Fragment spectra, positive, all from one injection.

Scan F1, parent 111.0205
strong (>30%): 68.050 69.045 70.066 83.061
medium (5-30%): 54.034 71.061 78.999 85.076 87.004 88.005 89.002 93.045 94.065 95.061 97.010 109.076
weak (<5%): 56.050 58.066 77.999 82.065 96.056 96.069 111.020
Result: No confident match or formula. It comes off at 4.3 min.

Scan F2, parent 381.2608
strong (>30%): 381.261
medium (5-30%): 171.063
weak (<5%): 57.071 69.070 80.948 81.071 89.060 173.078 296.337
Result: Best ion formula, uncertain: C20H38NaO5+. This ion alone may not settle the call. It comes off at 4.3 min.
Assigned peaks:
  m/z 57.071 C4H9+
  m/z 69.070 C5H9+
  m/z 81.071 C6H9+
  m/z 171.063 C6H12NaO4+
  m/z 173.078 C6H14NaO4+
  m/z 381.261 precursor

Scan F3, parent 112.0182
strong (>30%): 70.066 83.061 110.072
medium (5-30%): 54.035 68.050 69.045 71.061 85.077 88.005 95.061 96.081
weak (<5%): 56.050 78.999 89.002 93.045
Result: Unknown. It comes off at 4.3 min.

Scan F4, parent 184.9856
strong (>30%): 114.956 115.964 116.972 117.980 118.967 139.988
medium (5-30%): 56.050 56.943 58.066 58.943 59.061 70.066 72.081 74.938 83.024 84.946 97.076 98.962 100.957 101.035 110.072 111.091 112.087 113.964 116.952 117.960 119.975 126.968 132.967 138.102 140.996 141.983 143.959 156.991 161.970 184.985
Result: Likely inorganic or metal-containing ion. It comes off at 4.3 min.

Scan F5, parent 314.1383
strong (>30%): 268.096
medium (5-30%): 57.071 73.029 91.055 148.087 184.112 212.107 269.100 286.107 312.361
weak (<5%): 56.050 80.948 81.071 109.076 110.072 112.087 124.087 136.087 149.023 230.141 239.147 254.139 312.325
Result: [M+H]+ of C18H19NO4, probably Coumarin 314, CCOC(=O)c1cc2cc3c4c(c2oc1=O)CCCN4CCC3. Likely class: Coumarins and derivatives. It comes off at 4.3 min.
Assigned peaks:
  m/z 57.071 C4H9+
  m/z 73.029 C3H5O2+
  m/z 91.055 C7H7+ benzyl/tropylium
  m/z 184.112 C13H14N+
  m/z 212.107 C14H14NO+
  m/z 268.096 C16H14NO3+ (loss of C2H6O)
  m/z 286.107 C16H16NO4+ (loss of C2H4)
Ranked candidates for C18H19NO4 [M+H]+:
  Coumarin 314, CCOC(=O)c1cc2cc3c4c(c2oc1=O)CCCN4CCC3, p=0.80
  something else, p=0.20

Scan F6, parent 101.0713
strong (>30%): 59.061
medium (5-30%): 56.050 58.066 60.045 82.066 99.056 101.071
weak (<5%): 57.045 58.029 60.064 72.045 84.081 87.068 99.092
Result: C4H9N2O+; most likely C4H8N2O as [M+H]+. No structure assigned. It comes off at 4.3 min.
Assigned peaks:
  m/z 56.050 C3H6N+ (loss of CH3NO)
  m/z 58.066 C3H8N+ (loss of HNCO)
  m/z 59.061 C2H7N2+ (loss of C2H2O)
  m/z 60.045 C2H6NO+ (loss of C2H3N)
  m/z 101.071 precursor

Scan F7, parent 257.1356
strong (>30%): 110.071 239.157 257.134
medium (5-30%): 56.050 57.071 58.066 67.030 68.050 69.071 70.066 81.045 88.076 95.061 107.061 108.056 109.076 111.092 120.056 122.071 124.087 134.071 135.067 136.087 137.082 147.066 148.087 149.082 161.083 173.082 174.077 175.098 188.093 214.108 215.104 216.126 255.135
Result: Small ions: 149.082 C7H9N4+, 147.066 C7H7N4+, 137.082 C6H9N4+, 136.087 C7H10N3+, 135.067 C6H7N4+, 134.071 C7H8N3+, 124.087 C6H10N3+, 122.071 C6H8N3+, 120.056 C6H6N3+, 110.071 C5H8N3+, 108.056 C5H6N3+, 88.076 C4H10NO+. It comes off at 4.3 min.

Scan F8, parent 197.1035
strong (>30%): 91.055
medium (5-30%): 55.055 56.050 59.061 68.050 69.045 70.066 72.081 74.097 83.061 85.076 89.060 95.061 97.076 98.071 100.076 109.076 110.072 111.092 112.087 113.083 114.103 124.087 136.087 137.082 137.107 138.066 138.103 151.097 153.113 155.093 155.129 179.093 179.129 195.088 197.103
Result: Composition C8H13N4O2+; not identified further. This scan alone may not settle the call. It comes off at 4.3 min.
Assigned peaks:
  m/z 55.055 C4H7+
  m/z 56.050 C3H6N+
  m/z 59.061 C2H7N2+
  m/z 68.050 C4H6N+
  m/z 69.045 C3H5N2+
  m/z 70.066 C4H8N+
  m/z 72.081 C4H10N+
  m/z 83.061 C4H7N2+
  m/z 85.076 C4H9N2+
  m/z 95.061 C5H7N2+
  m/z 97.076 C5H9N2+
  m/z 98.071 C4H8N3+ (loss of C4H5NO2)
  m/z 100.076 C5H10NO+ (loss of C3H3N3O)
  m/z 109.076 C6H9N2+ (loss of C2H4N2O2)
  m/z 110.072 C5H8N3+ (loss of C3H5NO2)
  m/z 111.092 C6H11N2+ (loss of C2H2N2O2)
  m/z 112.087 C5H10N3+ (loss of C3H3NO2)
  m/z 113.083 C4H9N4+ (loss of C4H4O2)
  m/z 114.103 C5H12N3+ (loss of C3HNO2)
  m/z 124.087 C6H10N3+ (loss of C2H3NO2)
  m/z 136.087 C7H10N3+ (loss of CH3NO2)
  m/z 137.082 C6H9N4+ (loss of C2H4O2)
  m/z 138.066 C6H8N3O+ (loss of C2H5NO)
  m/z 138.103 C7H12N3+ (loss of CHNO2)
  m/z 151.097 C7H11N4+ (loss of CH2O2)
  m/z 153.113 C7H13N4+ (loss of CO2)
  m/z 155.093 C6H11N4O+ (loss of C2H2O)
  m/z 179.093 C8H11N4O+ (loss of H2O)
  m/z 197.103 precursor

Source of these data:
Sample origin: Mus musculus
MS platform: Q Exactive
Run details: method: C8 column, positive mode, Q Exactive; run type: standard
Study: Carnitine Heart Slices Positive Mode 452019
